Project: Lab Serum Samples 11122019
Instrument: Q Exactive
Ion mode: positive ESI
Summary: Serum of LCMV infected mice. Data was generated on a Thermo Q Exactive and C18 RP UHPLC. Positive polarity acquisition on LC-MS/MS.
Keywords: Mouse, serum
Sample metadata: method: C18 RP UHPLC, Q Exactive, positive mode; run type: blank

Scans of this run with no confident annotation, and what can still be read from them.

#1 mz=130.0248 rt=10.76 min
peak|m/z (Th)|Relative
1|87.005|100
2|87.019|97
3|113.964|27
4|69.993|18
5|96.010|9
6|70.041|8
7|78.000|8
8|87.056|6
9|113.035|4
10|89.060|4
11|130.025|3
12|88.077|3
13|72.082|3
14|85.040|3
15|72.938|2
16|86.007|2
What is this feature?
Assigned ions: 87.019 C2H3N2O2+, 69.993 C2NO2+. C3H4N3O3+; most likely C3H3N3O3 as [M+H]+. No structure assigned.

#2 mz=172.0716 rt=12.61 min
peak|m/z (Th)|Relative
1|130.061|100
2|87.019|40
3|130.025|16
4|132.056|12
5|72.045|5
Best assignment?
Fragments: 130.061 C4H8N3O2+, 130.025 C3H4N3O3+, 87.019 C2H3N2O2+. C6H10N3O3+; most likely C6H9N3O3 as [M+H]+. No structure assigned.

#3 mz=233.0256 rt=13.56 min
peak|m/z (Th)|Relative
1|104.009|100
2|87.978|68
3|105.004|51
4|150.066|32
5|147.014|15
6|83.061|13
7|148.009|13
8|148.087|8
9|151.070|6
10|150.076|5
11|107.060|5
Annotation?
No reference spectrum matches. No confident formula.

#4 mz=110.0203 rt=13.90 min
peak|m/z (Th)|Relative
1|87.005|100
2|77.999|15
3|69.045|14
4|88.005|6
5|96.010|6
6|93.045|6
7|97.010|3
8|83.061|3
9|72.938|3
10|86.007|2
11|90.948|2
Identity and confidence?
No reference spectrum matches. No confident formula.

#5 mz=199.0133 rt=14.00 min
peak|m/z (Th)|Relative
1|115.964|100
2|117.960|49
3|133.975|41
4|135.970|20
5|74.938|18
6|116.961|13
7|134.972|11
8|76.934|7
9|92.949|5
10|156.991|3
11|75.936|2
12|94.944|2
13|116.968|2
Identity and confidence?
Likely inorganic or metal-containing ion.

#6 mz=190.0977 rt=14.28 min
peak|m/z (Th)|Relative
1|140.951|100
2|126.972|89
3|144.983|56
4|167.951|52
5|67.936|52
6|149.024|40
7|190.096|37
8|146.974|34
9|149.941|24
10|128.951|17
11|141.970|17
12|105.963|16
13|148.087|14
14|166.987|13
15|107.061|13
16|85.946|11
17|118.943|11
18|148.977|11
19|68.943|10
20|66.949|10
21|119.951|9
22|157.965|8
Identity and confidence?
Best ion formula, uncertain: C10H12N3O+. The call may need more than this one scan. Some main peaks are unassigned, so the spectrum may be mixed.

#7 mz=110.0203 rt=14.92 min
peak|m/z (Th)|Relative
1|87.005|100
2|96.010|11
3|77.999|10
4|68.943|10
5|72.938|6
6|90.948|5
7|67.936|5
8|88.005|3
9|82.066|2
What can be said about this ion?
Probably not a sample metabolite as such: magnesium adduct ion, MgC2H4N3O+.

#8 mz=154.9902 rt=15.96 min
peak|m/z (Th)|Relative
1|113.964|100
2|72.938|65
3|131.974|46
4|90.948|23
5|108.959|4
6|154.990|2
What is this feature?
Likely inorganic or metal-containing ion.
